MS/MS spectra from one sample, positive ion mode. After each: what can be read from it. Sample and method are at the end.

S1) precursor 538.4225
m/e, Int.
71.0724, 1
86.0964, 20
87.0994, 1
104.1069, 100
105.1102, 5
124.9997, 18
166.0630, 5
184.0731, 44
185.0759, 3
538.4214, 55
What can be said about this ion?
C28H61NO6P+; most likely C28H60NO6P as [M+H]+. No structure assigned. Class: Glycerophospholipids. Eluted at 16.2 min.
Peak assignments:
  538.4214 C28H61NO6P+ precursor
  166.0630 C5H13NO3P+
  124.9997 C2H6O4P+
  104.1069 C5H14NO+
  86.0964 C5H12N+

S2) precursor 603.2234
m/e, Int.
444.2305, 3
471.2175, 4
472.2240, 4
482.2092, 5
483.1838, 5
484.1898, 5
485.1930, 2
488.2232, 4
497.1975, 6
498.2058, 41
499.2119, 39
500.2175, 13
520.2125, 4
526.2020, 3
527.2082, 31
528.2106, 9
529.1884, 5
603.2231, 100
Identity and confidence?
Ion formula probably C35H31N4O6+. Eluted at 16.3 min.
Candidates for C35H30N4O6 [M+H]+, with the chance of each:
  C=CC1=C(C)C2=NC1=CC1=C(C)C3=C(O)C(O)(C(=O)OC)C(=C4N=C(C=c5[nH]c(c(C=C)c5C)=C2)C(C)=C4C=CC(=O)O)C3=N1 (46%)
  none of these (54%)
Peak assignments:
  603.2231 C35H31N4O6+ precursor
  527.2082 C33H27N4O3+ (C2H4O3 lost)
  520.2125 C33H30NO5+ (C2HN3O lost)
  498.2058 C34H28NO3+
  488.2232 C33H30NO3+
  484.1898 C33H26NO3+
  483.1838 C33H25NO3+•

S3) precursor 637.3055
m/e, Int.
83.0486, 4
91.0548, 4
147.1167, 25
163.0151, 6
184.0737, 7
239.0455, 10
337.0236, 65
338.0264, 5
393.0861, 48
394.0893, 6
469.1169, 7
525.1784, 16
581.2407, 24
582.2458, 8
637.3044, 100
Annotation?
Tentatively CC(C)(C)c1ccc(OP2(=O)OCC3(CO2)COP(=O)(Oc2ccc(C(C)(C)C)cc2C(C)(C)C)OC3)c(C(C)(C)C)c1 (C33H50O8P2, [M+H]+). Eluted at 16.5 min.
Candidates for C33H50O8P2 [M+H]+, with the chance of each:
  CC(C)(C)c1ccc(OP2(=O)OCC3(CO2)COP(=O)(Oc2ccc(C(C)(C)C)cc2C(C)(C)C)OC3)c(C(C)(C)C)c1 (62%)
  none of these (38%)
Peak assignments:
  637.3044 C33H51O8P2+ precursor
  525.1784 C25H35O8P2+
  469.1169 C21H27O8P2+
  393.0861 C15H23O8P2+
  337.0236 C11H15O8P2+
  239.0455 C4H17O7P2+
  163.0151 C5H8O4P+
  147.1167 C11H15+
  91.0548 C7H7+
  83.0486 C5H7O+

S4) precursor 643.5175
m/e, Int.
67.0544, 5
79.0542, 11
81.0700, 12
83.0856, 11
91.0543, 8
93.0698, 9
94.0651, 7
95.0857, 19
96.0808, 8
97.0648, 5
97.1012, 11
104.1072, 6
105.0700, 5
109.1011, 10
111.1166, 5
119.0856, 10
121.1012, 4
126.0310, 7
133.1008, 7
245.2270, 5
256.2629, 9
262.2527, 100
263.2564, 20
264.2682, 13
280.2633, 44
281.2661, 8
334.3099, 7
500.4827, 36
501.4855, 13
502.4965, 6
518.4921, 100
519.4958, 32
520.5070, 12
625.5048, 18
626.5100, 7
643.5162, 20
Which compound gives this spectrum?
Tentatively CCCCCCCCCC=CCCC=CC(O)C(COP(=O)(O)CCN)NC(=O)CCCCCCCCCCCCCCC or a related isomer (C36H71N2O5P, [M+H]+). Eluted at 16.5 min.
Candidates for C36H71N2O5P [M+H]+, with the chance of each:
  CCCCCCCCCC=CCCC=CC(O)C(COP(=O)(O)CCN)NC(=O)CCCCCCCCCCCCCCC (64%)
  none of these (36%)
Peak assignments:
  643.5162 C36H72N2O5P+ precursor
  625.5048 C36H70N2O4P+ (H2O lost)
  520.5070 C34H66NO2+
  518.4921 C34H64NO2+
  502.4965 C34H64NO+
  500.4827 C34H62NO+
  334.3099 C22H40NO+
  280.2633 C18H34NO+
  264.2682 C18H34N+
  262.2527 C18H32N+
  256.2629 C16H34NO+
  245.2270 C18H29+
  133.1008 C10H13+
  126.0310 C2H9NO3P+
  121.1012 C9H13+
  119.0856 C9H11+
  111.1166 C8H15+
  109.1011 C8H13+
  105.0700 C8H9+
  104.1072 C5H14NO+
  97.1012 C7H13+
  97.0648 C6H9O+
  96.0808 C6H10N+
  95.0857 C7H11+
  94.0651 C6H8N+
  93.0698 C7H9+
  91.0543 C7H7+
  83.0856 C6H11+
  81.0700 C6H9+
  79.0542 C6H7+
  67.0544 C5H7+

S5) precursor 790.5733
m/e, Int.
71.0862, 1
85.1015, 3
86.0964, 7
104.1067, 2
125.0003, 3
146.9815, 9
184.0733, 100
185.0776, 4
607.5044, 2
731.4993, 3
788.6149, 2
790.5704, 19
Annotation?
Ion formula probably C44H82NNaO7P+. Class: Glycerophospholipids. Eluted at 16.6 min.
Peak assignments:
  790.5704 C44H82NNaO7P+ precursor
  146.9815 C2H5NaO4P+
  86.0964 C5H12N+

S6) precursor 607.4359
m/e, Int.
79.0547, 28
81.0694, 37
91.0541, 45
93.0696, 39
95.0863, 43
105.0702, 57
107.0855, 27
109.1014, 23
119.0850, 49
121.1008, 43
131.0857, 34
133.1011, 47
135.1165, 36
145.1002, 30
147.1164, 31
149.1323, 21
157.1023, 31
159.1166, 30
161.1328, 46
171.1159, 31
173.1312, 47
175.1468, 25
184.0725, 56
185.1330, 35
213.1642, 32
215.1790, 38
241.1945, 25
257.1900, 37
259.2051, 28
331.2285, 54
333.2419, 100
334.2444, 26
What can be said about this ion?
Candidate ion formulas, none certain: C39H59O5+ 0.55. The first would be C39H58O5 as [M+H]+. Assuming C39H59O5+: assigned ions: 333.2419 C21H33O3+, 259.2051 C18H27O+, 257.1900 C18H25O+, 241.1945 C18H25+, 215.1790 C16H23+, 213.1642 C16H21+, 185.1330 C14H17+, 171.1159 C13H15+, 161.1328 C12H17+, 159.1166 C12H15+, 149.1323 C11H17+, 147.1164 C11H15+, 135.1165 C10H15+, 133.1011 C10H13+, 131.0857 C10H11+, 121.1008 C9H13+, 119.0850 C9H11+, 109.1014 C8H13+, 107.0855 C8H11+, 105.0702 C8H9+, 95.0863 C7H11+, 93.0696 C7H9+, 91.0541 C7H7+, 81.0694 C6H9+, 79.0547 C6H7+. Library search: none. Eluted at 16.8 min.

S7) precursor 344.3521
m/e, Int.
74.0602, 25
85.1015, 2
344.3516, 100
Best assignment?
C21H46NO2+; most likely C21H45NO2 as [M+H]+. No structure assigned. Eluted at 16.9 min.
Candidates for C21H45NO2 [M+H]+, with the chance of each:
  1-amino-3-octadecoxypropan-2-ol, CCCCCCCCCCCCCCCCCCOCC(O)CN (11%)
  2-amino-3-octadecoxypropan-1-ol, CCCCCCCCCCCCCCCCCCOCC(N)CO (4%)
  none of these (85%)
Peak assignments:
  344.3516 C21H46NO2+ precursor
  85.1015 C6H13+
  74.0602 C3H8NO+

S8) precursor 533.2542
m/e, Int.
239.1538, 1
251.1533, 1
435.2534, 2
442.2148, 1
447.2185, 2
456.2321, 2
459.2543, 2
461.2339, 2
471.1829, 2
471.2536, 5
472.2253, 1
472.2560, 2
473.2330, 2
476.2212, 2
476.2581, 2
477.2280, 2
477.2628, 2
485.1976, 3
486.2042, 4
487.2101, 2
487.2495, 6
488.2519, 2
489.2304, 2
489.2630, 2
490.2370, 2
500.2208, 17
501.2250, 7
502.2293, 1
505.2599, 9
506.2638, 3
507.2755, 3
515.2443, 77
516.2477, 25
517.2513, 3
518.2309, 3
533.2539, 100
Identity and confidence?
C33H33N4O3+; most likely C33H32N4O3 as [M+H]+. No structure assigned. Class: Tetrapyrroles and derivatives. Eluted at 17.0 min.
Peak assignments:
  533.2539 C33H33N4O3+ precursor
  515.2443 C33H31N4O2+ (H2O lost)
  505.2599 C32H33N4O2+ (CO lost)
  500.2208 C32H28N4O2+•
  487.2495 C32H31N4O+ (CH2O2 lost)
  471.2536 C32H31N4+ (CH2O3 lost)

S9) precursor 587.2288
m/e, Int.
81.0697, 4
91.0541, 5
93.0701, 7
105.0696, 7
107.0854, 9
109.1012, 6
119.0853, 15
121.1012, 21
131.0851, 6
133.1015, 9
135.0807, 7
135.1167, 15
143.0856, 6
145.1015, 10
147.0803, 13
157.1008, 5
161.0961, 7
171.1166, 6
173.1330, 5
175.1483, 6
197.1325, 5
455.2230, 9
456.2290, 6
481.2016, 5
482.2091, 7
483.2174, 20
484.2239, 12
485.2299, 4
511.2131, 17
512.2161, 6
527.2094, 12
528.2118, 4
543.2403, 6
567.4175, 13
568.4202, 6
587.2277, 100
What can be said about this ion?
Ion formula probably C35H31N4O5+. A better scan would help confirm this. Eluted at 17.1 min.
Candidates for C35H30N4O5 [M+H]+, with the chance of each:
  C=CC1=C(C)c2cc3[nH]c(c(C=CC(=O)O)c3C)c3c4nc(cc5[nH]c(cc1n2)c(C)c5C=C)C(C)=C4C(=O)C3C(=O)OC (27%)
  none of these (73%)
Peak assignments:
  587.2277 C35H31N4O5+ precursor
  543.2403 C34H31N4O3+ (CO2 lost)
  511.2131 C33H27N4O2+ (C2H4O3 lost)
  197.1325 C15H17+
  175.1483 C13H19+
  173.1330 C13H17+
  171.1166 C13H15+
  161.0961 C11H13O+
  157.1008 C12H13+
  147.0803 C10H11O+
  145.1015 C11H13+
  143.0856 C11H11+
  135.1167 C10H15+
  135.0807 C9H11O+
  133.1015 C10H13+
  131.0851 C10H11+
  121.1012 C9H13+
  119.0853 C9H11+
  109.1012 C8H13+
  107.0854 C8H11+
  105.0696 C8H9+
  93.0701 C7H9+
  91.0541 C7H7+
  81.0697 C6H9+

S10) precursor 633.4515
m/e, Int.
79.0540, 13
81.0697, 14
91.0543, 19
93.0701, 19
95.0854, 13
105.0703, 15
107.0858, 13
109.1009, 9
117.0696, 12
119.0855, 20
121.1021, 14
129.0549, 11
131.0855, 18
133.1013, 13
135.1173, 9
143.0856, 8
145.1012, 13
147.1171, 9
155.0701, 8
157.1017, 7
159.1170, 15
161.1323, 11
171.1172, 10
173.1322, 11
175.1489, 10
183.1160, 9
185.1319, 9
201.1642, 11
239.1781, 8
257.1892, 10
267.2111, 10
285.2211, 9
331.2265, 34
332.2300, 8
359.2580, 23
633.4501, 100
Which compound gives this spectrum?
Ion formula probably C41H61O5+. Eluted at 17.4 min.
Peak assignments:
  633.4501 C41H61O5+ precursor
  359.2580 C23H35O3+
  331.2265 C21H31O3+
  285.2211 C20H29O+
  267.2111 C20H27+
  257.1892 C18H25O+
  201.1642 C15H21+
  185.1319 C14H17+
  183.1160 C14H15+
  175.1489 C13H19+
  173.1322 C13H17+
  171.1172 C13H15+
  161.1323 C12H17+
  159.1170 C12H15+
  157.1017 C12H13+
  155.0701 C8H11O3+
  147.1171 C11H15+
  145.1012 C11H13+
  143.0856 C11H11+
  135.1173 C10H15+
  133.1013 C10H13+
  131.0855 C10H11+
  129.0549 C6H9O3+
  121.1021 C9H13+
  119.0855 C9H11+
  117.0696 C9H9+
  109.1009 C8H13+
  107.0858 C8H11+
  105.0703 C8H9+
  95.0854 C7H11+
  93.0701 C7H9+
  91.0543 C7H7+
  81.0697 C6H9+
  79.0540 C6H7+

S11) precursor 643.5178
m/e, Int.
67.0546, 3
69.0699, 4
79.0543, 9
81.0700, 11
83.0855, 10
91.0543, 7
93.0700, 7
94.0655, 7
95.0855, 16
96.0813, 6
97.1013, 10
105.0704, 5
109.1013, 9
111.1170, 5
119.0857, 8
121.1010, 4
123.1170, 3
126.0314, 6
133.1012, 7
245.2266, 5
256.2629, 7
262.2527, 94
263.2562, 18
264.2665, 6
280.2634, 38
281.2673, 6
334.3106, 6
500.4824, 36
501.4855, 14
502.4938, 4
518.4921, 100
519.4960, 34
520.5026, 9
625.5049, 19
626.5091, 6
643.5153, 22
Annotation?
Ion formula probably C36H72N2O5P+. Eluted at 17.8 min.
Candidates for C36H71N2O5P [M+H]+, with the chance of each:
  CCCCCCCCCC=CCCC=CC(O)C(COP(=O)(O)CCN)NC(=O)CCCCCCCCCCCCCCC (57%)
  none of these (43%)
Peak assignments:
  643.5153 C36H72N2O5P+ precursor
  625.5049 C36H70N2O4P+ (H2O lost)
  518.4921 C34H64NO2+
  500.4824 C34H62NO+
  334.3106 C22H40NO+
  280.2634 C18H34NO+
  262.2527 C18H32N+
  256.2629 C16H34NO+
  245.2266 C18H29+
  133.1012 C10H13+
  126.0314 C2H9NO3P+
  121.1010 C9H13+
  119.0857 C9H11+
  111.1170 C8H15+
  109.1013 C8H13+
  105.0704 C8H9+
  97.1013 C7H13+
  96.0813 C6H10N+
  95.0855 C7H11+
  94.0655 C6H8N+
  93.0700 C7H9+
  91.0543 C7H7+
  83.0855 C6H11+
  81.0700 C6H9+
  79.0543 C6H7+
  69.0699 C5H9+

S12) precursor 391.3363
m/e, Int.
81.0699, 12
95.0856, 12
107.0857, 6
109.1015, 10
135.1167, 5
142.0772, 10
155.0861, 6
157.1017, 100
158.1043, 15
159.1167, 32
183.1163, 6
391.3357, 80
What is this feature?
Ion formula probably C29H43+. Another ion of the same compound would help confirm this. Eluted at 17.8 min.
Peak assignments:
  391.3357 C29H43+ precursor
  183.1163 C14H15+
  159.1167 C12H15+
  157.1017 C12H13+
  155.0861 C12H11+
  142.0772 C11H10+•
  135.1167 C10H15+
  109.1015 C8H13+
  107.0857 C8H11+
  95.0856 C7H11+
  81.0699 C6H9+

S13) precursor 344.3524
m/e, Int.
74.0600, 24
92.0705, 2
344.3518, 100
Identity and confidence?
C21H46NO2+; most likely C21H45NO2 as [M+H]+. No structure assigned. Eluted at 17.9 min.
Candidates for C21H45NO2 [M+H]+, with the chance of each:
  1-amino-3-octadecoxypropan-2-ol, CCCCCCCCCCCCCCCCCCOCC(O)CN (11%)
  2-amino-3-octadecoxypropan-1-ol, CCCCCCCCCCCCCCCCCCOCC(N)CO (4%)
  none of these (85%)
Peak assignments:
  344.3518 C21H46NO2+ precursor
  92.0705 C3H10NO2+
  74.0600 C3H8NO+

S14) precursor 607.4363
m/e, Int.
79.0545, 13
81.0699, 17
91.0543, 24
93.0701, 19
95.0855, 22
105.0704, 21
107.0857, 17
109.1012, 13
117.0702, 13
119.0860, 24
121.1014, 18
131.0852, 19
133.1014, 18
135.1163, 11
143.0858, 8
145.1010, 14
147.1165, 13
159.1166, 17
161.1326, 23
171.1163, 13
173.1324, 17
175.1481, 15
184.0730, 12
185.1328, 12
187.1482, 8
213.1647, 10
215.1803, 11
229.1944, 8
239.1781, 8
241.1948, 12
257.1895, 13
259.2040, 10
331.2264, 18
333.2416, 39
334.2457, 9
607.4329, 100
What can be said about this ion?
By mass alone: 173.1324 C13H17+, 171.1163 C13H15+, 161.1326 C12H17+, 159.1166 C12H15+, 147.1165 C11H15+, 145.1010 C11H13+, 143.0858 C11H11+, 135.1163 C10H15+, 133.1014 C10H13+, 131.0852 C10H11+, 121.1014 C9H13+, 119.0860 C9H11+, 117.0702 C9H9+, 109.1012 C8H13+, 107.0857 C8H11+, 105.0704 C8H9+, 95.0855 C7H11+, 93.0701 C7H9+, 91.0543 C7H7+, 81.0699 C6H9+, 79.0545 C6H7+. Commonly read as 91.0543 (benzyl or tropylium), though other structures fit. Candidate ion formulas, none certain: C39H59O5+ 0.36. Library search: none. Eluted at 18.3 min.

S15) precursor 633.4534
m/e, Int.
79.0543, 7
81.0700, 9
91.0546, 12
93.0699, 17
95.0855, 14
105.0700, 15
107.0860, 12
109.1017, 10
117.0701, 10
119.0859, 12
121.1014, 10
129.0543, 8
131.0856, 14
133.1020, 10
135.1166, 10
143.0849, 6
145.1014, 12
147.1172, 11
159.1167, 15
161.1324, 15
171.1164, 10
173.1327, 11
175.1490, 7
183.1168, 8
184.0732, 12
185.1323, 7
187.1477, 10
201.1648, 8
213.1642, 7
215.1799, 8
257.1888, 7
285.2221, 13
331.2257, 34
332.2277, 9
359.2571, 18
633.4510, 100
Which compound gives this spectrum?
By mass alone: 173.1327 C13H17+, 171.1164 C13H15+, 161.1324 C12H17+, 159.1167 C12H15+, 147.1172 C11H15+, 145.1014 C11H13+, 135.1166 C10H15+, 131.0856 C10H11+, 129.0543 C6H9O3+, 121.1014 C9H13+, 119.0859 C9H11+, 117.0701 C9H9+, 109.1017 C8H13+, 107.0860 C8H11+, 105.0700 C8H9+, 95.0855 C7H11+, 93.0699 C7H9+, 91.0546 C7H7+, 81.0700 C6H9+, 79.0543 C6H7+. Commonly read as 91.0546 (benzyl or tropylium), though other structures fit. Formula: undetermined. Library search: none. Eluted at 18.7 min.

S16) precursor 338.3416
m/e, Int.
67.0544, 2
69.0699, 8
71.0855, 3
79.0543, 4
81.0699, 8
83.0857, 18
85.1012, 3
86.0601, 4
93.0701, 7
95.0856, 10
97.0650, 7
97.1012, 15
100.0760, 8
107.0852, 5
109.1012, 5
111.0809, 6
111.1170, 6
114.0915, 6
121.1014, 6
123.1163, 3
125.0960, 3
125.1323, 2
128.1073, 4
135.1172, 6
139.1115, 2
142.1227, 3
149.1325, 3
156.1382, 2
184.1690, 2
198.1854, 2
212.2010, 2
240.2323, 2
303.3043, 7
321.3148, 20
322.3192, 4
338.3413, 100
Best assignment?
C22H44NO+; most likely C22H43NO as [M+H]+. No structure assigned. Class: Fatty Acyls. Eluted at 18.7 min.
Peak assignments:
  338.3413 C22H44NO+ precursor
  321.3148 C22H41O+ (NH3 lost)
  303.3043 C22H39+ (H2O + NH3 lost)
  240.2323 C15H30NO+ (C7H14 lost)
  212.2010 C13H26NO+
  198.1854 C12H24NO+
  184.1690 C11H22NO+
  156.1382 C9H18NO+
  149.1325 C11H17+
  142.1227 C8H16NO+
  139.1115 C9H15O+
  135.1172 C10H15+
  128.1073 C7H14NO+
  125.1323 C9H17+
  125.0960 C8H13O+
  123.1163 C9H15+
  121.1014 C9H13+
  114.0915 C6H12NO+
  111.1170 C8H15+
  111.0809 C7H11O+
  109.1012 C8H13+
  107.0852 C8H11+
  100.0760 C5H10NO+
  97.1012 C7H13+
  97.0650 C6H9O+
  95.0856 C7H11+
  93.0701 C7H9+
  86.0601 C4H8NO+
  85.1012 C6H13+
  83.0857 C6H11+
  81.0699 C6H9+
  79.0543 C6H7+
  71.0855 C5H11+
  69.0699 C5H9+
  67.0544 C5H7+

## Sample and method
Organism or sample type: Orbicella faveolata
MS platform: impact II
Preparation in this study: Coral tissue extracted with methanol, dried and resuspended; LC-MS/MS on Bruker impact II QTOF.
Material: coral tissue extract
Time: Winter
Setting: Sand
Health: healthy (SCTLD absent)
Dataset: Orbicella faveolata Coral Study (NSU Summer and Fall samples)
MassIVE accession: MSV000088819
